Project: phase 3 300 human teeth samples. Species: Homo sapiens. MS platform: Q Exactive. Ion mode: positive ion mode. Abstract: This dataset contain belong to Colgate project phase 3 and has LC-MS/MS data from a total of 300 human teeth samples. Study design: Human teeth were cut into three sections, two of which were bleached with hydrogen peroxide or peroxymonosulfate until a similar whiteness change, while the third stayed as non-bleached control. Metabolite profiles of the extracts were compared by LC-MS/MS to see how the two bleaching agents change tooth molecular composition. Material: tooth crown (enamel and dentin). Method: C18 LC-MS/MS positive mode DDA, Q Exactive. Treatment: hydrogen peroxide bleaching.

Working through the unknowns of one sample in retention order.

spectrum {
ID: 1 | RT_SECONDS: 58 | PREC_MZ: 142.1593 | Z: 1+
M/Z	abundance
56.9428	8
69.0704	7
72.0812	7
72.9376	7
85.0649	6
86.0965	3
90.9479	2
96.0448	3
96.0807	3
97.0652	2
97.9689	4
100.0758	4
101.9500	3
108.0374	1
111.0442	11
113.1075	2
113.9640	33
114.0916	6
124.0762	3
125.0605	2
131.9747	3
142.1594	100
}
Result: Ion formula probably C9H20N+. The call may need more than this one scan.

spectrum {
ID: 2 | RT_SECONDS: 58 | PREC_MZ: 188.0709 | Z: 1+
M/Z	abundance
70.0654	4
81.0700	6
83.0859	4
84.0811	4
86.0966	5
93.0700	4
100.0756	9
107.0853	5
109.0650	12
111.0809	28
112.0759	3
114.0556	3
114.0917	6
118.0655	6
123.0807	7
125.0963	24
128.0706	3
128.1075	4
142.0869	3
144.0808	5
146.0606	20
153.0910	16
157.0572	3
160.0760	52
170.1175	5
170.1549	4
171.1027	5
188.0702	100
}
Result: Ion formula probably C11H10NO2+.

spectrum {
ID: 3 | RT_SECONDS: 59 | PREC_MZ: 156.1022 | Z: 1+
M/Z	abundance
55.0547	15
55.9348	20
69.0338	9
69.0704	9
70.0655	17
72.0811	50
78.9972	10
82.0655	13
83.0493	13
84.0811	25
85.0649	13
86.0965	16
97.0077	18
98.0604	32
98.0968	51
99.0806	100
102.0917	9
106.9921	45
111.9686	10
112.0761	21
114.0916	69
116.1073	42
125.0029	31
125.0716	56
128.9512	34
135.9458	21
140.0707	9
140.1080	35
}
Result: Likely formula C8H13NO2 ([M+H]+, ion C8H14NO2+).
Peak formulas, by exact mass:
  140.0707 C7H10NO2+ (CH4 lost)
  114.0916 C6H12NO+ (C2H2O lost)
  112.0761 C6H10NO+ (C2H4O lost)
  102.0917 C5H12NO+ (C3H2O lost)
  99.0806 C6H11O+ (C2H3NO lost)
  98.0968 C6H12N+ (C2H2O2 lost)
  98.0604 C5H8NO+ (C3H6O lost)
  86.0965 C5H12N+ (C3H2O2 lost)
  85.0649 C5H9O+ (C3H5NO lost)
  84.0811 C5H10N+ (C3H4O2 lost)
  83.0493 C5H7O+ (C3H7NO lost)
  82.0655 C5H8N+ (C3H6O2 lost)
  72.0811 C4H10N+ (C4H4O2 lost)
  70.0655 C4H8N+ (C4H6O2 lost)
  69.0704 C5H9+ (C3H5NO2 lost)
  69.0338 C4H5O+ (C4H9NO lost)
  55.0547 C4H7+ (C4H7NO2 lost)

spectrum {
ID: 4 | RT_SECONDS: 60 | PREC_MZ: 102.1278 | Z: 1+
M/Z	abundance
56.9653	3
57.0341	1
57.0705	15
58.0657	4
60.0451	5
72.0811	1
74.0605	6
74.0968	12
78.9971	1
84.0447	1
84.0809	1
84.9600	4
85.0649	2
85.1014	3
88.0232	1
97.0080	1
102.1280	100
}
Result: [M+H]+ of C6H15N; best candidate, uncertain: Triethylamine, CCN(CC)CC. Class: Organonitrogen compounds.
Chance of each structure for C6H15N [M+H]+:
  Triethylamine, CCN(CC)CC (70%)
  other (30%)
Peak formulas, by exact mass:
  102.1280 C6H16N+ (precursor)
  85.1014 C6H13+ (NH3 lost)
  74.0968 C4H12N+ (C2H4 lost)
  72.0811 C4H10N+ (C2H6 lost)
  58.0657 C3H8N+ (C3H8 lost)
  57.0705 C4H9+ (C2H7N lost)

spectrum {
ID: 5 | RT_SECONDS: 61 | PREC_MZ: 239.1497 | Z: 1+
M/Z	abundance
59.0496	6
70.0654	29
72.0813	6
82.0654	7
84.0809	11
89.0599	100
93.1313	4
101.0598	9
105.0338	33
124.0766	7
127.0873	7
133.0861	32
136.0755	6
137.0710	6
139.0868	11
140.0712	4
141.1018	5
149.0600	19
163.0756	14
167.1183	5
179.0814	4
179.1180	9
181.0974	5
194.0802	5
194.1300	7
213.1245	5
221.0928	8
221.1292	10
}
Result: Fragments with one fitting formula: 167.1183 C9H15N2O+, 139.0868 C7H11N2O+, 137.0710 C7H9N2O+, 133.0861 C6H13O3+, 127.0873 C6H11N2O+, 124.0766 C7H10NO+, 89.0599 C4H9O2+, 84.0809 C5H10N+, 82.0654 C5H8N+, 72.0813 C4H10N+, 70.0654 C4H8N+, 59.0496 C3H7O+.

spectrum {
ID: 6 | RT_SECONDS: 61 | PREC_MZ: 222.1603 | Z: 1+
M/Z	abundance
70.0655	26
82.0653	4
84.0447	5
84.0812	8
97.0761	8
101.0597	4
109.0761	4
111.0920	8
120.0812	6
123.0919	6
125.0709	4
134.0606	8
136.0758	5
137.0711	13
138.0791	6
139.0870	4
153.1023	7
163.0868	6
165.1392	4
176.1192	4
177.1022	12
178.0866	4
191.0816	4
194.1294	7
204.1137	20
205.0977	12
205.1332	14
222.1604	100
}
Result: Ion formula probably C12H20N3O+. A better scan would help confirm this.
Peak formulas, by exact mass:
  222.1604 C12H20N3O+ (precursor)
  205.1332 C12H17N2O+ (NH3 lost)
  194.1294 C10H16N3O+ (C2H4 lost)
  177.1022 C10H13N2O+ (C2H7N lost)
  176.1192 C10H14N3+ (C2H6O lost)
  165.1392 C10H17N2+ (C2H3NO lost)
  163.0868 C9H11N2O+ (C3H9N lost)
  153.1023 C8H13N2O+ (C4H7N lost)
  139.0870 C7H11N2O+ (C5H9N lost)
  138.0791 C7H10N2O+•
  137.0711 C7H9N2O+ (C5H11N lost)
  136.0758 C8H10NO+ (C4H10N2 lost)
  134.0606 C8H8NO+ (C4H12N2 lost)
  125.0709 C6H9N2O+ (C6H11N lost)
  123.0919 C7H11N2+ (C5H9NO lost)
  120.0812 C8H10N+ (C4H10N2O lost)
  111.0920 C6H11N2+ (C6H9NO lost)
  109.0761 C6H9N2+ (C6H11NO lost)
  97.0761 C5H9N2+ (C7H11NO lost)
  84.0812 C5H10N+ (C7H10N2O lost)
  84.0447 C4H6NO+ (C8H14N2 lost)
  82.0653 C5H8N+ (C7H12N2O lost)
  70.0655 C4H8N+ (C8H12N2O lost)

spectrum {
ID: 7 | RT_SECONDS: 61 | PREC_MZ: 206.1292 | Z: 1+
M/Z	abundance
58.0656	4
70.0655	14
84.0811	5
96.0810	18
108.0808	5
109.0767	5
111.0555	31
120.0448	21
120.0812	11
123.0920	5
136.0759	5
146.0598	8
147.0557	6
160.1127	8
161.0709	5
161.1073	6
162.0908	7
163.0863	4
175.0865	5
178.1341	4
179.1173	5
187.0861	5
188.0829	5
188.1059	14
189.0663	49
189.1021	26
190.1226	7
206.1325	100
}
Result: Mass differences fit NH3 to 189.1021, CH3NO to 161.1073, C2H7N to 161.0709, C3H9N to 147.0557. Fragments with one fitting formula: 161.1073 C10H13N2+, 160.1127 C11H14N+, 136.0759 C8H10NO+, 123.0920 C7H11N2+, 120.0812 C8H10N+, 111.0555 C5H7N2O+, 109.0767 C6H9N2+, 108.0808 C7H10N+, 96.0810 C6H10N+, 84.0811 C5H10N+, 70.0655 C4H8N+, 58.0656 C3H8N+.

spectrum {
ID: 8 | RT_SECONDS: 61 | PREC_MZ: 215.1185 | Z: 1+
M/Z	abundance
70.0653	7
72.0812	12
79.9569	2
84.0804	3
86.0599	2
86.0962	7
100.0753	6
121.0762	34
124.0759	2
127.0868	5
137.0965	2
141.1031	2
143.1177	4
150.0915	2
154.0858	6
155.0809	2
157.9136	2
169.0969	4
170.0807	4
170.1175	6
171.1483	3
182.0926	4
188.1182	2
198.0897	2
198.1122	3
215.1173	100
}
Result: Ion formula probably C13H15N2O+.
Peak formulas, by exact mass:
  215.1173 C13H15N2O+ (precursor)
  150.0915 C9H12NO+ (C4H3N lost)
  137.0965 C9H13O+ (C4H2N2 lost)
  127.0868 C6H11N2O+ (C7H4 lost)
  124.0759 C7H10NO+ (C6H5N lost)
  121.0762 C7H9N2+ (C6H6O lost)
  100.0753 C5H10NO+ (C8H5N lost)
  86.0599 C4H8NO+ (C9H7N lost)
  84.0804 C5H10N+ (C8H5NO lost)
  72.0812 C4H10N+ (C9H5NO lost)
  70.0653 C4H8N+ (C9H7NO lost)

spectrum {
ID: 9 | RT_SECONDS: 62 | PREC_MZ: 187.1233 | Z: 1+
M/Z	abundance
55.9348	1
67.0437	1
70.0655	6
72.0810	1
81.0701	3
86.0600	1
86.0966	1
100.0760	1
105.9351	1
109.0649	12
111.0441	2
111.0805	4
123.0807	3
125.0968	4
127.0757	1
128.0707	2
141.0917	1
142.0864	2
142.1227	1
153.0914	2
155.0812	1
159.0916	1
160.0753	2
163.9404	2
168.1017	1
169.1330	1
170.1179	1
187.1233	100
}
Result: Ion formula probably C12H15N2+. This ion alone may not settle the call.

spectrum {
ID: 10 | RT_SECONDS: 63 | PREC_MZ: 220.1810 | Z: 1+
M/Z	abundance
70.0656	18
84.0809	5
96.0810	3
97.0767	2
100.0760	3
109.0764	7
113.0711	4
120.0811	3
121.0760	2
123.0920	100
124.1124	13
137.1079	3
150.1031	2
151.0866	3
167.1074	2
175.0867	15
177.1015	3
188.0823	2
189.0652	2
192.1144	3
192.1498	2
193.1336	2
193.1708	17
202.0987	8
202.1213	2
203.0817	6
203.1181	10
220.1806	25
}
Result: Ion formula probably C13H22N3+.
Peak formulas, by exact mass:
  220.1806 C13H22N3+ (precursor)
  193.1708 C12H21N2+ (HCN lost)
  124.1124 C8H14N+ (C5H8N2 lost)
  123.0920 C7H11N2+ (C6H11N lost)
  109.0764 C6H9N2+ (C7H13N lost)
  84.0809 C5H10N+ (C8H12N2 lost)
  70.0656 C4H8N+ (C9H14N2 lost)

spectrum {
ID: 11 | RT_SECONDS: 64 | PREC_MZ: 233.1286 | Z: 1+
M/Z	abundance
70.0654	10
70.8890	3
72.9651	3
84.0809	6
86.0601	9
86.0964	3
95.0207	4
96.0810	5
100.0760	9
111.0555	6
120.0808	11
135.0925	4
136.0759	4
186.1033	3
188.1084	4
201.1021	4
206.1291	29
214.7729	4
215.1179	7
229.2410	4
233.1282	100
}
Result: Ion formula probably C13H17N2O2+.
Peak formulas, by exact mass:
  233.1282 C13H17N2O2+ (precursor)
  215.1179 C13H15N2O+ (H2O lost)
  201.1021 C12H13N2O+ (CH4O lost)
  136.0759 C8H10NO+ (C5H7NO lost)
  135.0925 C8H11N2+ (C5H6O2 lost)
  120.0808 C8H10N+ (C5H7NO2 lost)
  111.0555 C5H7N2O+ (C8H10O lost)
  100.0760 C5H10NO+ (C8H7NO lost)
  96.0810 C6H10N+ (C7H7NO2 lost)
  86.0964 C5H12N+ (C8H5NO2 lost)
  86.0601 C4H8NO+ (C9H9NO lost)
  84.0809 C5H10N+ (C8H7NO2 lost)
  70.0654 C4H8N+ (C9H9NO2 lost)

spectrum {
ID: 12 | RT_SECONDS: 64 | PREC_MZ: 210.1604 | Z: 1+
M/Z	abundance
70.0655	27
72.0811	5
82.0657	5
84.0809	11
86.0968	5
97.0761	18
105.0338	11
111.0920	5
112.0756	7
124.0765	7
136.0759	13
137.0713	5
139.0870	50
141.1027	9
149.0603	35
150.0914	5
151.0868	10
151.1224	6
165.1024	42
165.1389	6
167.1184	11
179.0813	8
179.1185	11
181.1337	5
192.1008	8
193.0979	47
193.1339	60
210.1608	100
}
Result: Ion formula probably C11H20N3O+. This ion alone may not settle the call.
Peak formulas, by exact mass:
  210.1608 C11H20N3O+ (precursor)
  193.1339 C11H17N2O+ (NH3 lost)
  181.1337 C10H17N2O+ (CH3N lost)
  179.1185 C10H15N2O+ (CH5N lost)
  167.1184 C9H15N2O+ (C2H5N lost)
  165.1389 C10H17N2+ (CH3NO lost)
  165.1024 C9H13N2O+ (C2H7N lost)
  151.1224 C9H15N2+ (C2H5NO lost)
  151.0868 C8H11N2O+ (C3H9N lost)
  150.0914 C9H12NO+ (C2H8N2 lost)
  141.1027 C7H13N2O+ (C4H7N lost)
  139.0870 C7H11N2O+ (C4H9N lost)
  137.0713 C7H9N2O+ (C4H11N lost)
  136.0759 C8H10NO+ (C3H10N2 lost)
  124.0765 C7H10NO+ (C4H10N2 lost)
  112.0756 C6H10NO+ (C5H10N2 lost)
  111.0920 C6H11N2+ (C5H9NO lost)
  105.0338 C7H5O+ (C4H15N3 lost)
  97.0761 C5H9N2+ (C6H11NO lost)
  86.0968 C5H12N+ (C6H8N2O lost)
  84.0809 C5H10N+ (C6H10N2O lost)
  82.0657 C5H8N+ (C6H12N2O lost)
  72.0811 C4H10N+ (C7H10N2O lost)
  70.0655 C4H8N+ (C7H12N2O lost)

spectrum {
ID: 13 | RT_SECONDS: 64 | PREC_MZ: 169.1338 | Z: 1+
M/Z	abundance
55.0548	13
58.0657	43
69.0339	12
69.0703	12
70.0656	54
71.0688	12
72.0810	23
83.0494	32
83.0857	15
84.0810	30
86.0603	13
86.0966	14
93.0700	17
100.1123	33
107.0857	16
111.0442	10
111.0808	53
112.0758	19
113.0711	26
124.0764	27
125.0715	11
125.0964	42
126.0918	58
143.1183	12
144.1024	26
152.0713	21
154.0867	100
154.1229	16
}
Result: Ion formula probably C9H17N2O+.
Peak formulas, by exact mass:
  143.1183 C7H15N2O+ (C2H2 lost)
  126.0918 C7H12NO+ (C2H5N lost)
  125.0964 C8H13O+ (CH4N2 lost)
  125.0715 C6H9N2O+ (C3H8 lost)
  124.0764 C7H10NO+ (C2H7N lost)
  113.0711 C5H9N2O+ (C4H8 lost)
  112.0758 C6H10NO+ (C3H7N lost)
  111.0808 C7H11O+ (C2H6N2 lost)
  107.0857 C8H11+ (CH6N2O lost)
  100.1123 C6H14N+ (C3H3NO lost)
  93.0700 C7H9+ (C2H8N2O lost)
  86.0966 C5H12N+ (C4H5NO lost)
  86.0603 C4H8NO+ (C5H9N lost)
  84.0810 C5H10N+ (C4H7NO lost)
  83.0857 C6H11+ (C3H6N2O lost)
  83.0494 C5H7O+ (C4H10N2 lost)
  72.0810 C4H10N+ (C5H7NO lost)
  70.0656 C4H8N+ (C5H9NO lost)
  69.0703 C5H9+ (C4H8N2O lost)
  69.0339 C4H5O+ (C5H12N2 lost)
  58.0657 C3H8N+ (C6H9NO lost)
  55.0548 C4H7+ (C5H10N2O lost)

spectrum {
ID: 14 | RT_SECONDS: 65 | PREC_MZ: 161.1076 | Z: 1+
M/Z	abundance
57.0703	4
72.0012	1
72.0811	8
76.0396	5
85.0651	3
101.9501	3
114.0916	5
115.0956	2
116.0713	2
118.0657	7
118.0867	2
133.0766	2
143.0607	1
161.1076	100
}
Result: Likely formula C10H12N2 ([M+H]+, ion C10H13N2+).

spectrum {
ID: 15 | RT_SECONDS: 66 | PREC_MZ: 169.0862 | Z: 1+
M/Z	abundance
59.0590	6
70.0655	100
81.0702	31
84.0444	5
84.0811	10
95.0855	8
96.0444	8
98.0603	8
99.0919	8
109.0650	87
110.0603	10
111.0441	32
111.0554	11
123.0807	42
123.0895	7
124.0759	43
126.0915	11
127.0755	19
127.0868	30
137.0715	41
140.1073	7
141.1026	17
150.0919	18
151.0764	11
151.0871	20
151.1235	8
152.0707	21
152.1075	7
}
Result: Mass differences fit H2O to 151.0764, C2H2O to 127.0755, CH2O2 to 123.0807, C2H4O2 to 109.0650. Fragments with one fitting formula: 151.0764 C9H11O2+, 137.0715 C7H9N2O+, 127.0868 C6H11N2O+, 127.0755 C7H11O2+, 124.0759 C7H10NO+, 123.0807 C8H11O+, 111.0554 C5H7N2O+, 111.0441 C6H7O2+, 110.0603 C6H8NO+, 109.0650 C7H9O+, 99.0919 C5H11N2+, 98.0603 C5H8NO+, 96.0444 C5H6NO+, 95.0855 C7H11+, 81.0702 C6H9+.

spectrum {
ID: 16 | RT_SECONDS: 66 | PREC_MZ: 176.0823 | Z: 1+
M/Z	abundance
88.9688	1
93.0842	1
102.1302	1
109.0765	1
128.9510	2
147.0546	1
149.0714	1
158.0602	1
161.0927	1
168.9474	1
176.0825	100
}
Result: Ion formula probably C9H10N3O+. A better scan would help confirm this.

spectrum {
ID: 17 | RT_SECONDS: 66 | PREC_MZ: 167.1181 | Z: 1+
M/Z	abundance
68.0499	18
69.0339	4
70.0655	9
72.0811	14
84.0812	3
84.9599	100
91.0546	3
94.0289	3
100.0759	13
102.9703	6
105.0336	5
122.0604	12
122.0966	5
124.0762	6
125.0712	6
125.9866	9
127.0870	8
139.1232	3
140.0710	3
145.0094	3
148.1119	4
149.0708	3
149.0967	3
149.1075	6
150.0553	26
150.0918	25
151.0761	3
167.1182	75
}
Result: Likely formula C9H14N2O ([M+H]+, ion C9H15N2O+).

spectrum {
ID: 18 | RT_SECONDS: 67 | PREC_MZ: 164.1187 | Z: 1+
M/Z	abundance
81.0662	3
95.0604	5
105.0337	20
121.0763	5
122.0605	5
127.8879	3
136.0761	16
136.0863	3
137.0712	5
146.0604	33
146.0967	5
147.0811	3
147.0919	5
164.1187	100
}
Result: Ion formula probably C9H14N3+. This ion alone may not settle the call.

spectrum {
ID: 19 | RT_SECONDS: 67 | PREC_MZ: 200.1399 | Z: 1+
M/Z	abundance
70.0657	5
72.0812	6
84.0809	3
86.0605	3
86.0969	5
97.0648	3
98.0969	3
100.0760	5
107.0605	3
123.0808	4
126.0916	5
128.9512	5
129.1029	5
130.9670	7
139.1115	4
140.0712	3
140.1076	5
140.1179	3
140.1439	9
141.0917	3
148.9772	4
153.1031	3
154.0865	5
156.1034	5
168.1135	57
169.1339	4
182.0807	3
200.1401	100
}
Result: Ion formula probably C9H18N3O2+. This ion alone may not settle the call.
Peak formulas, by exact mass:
  200.1401 C9H18N3O2+ (precursor)
  168.1135 C8H14N3O+ (CH4O lost)
  154.0865 C8H12NO2+ (CH6N2 lost)
  153.1031 C8H13N2O+ (CH5NO lost)
  141.0917 C8H13O2+ (CH5N3 lost)
  140.1179 C7H14N3+ (C2H4O2 lost)
  140.1076 C8H14NO+ (CH4N2O lost)
  140.0712 C7H10NO2+ (C2H8N2 lost)
  129.1029 C6H13N2O+ (C3H5NO lost)
  126.0916 C7H12NO+ (C2H6N2O lost)
  123.0808 C8H11O+ (CH7N3O lost)
  107.0605 C6H7N2+ (C3H11NO2 lost)
  100.0760 C5H10NO+ (C4H8N2O lost)
  98.0969 C6H12N+ (C3H6N2O2 lost)
  97.0648 C6H9O+ (C3H9N3O lost)
  86.0969 C5H12N+ (C4H6N2O2 lost)
  86.0605 C4H8NO+ (C5H10N2O lost)
  84.0809 C5H10N+ (C4H8N2O2 lost)
  72.0812 C4H10N+ (C5H8N2O2 lost)
  70.0657 C4H8N+ (C5H10N2O2 lost)
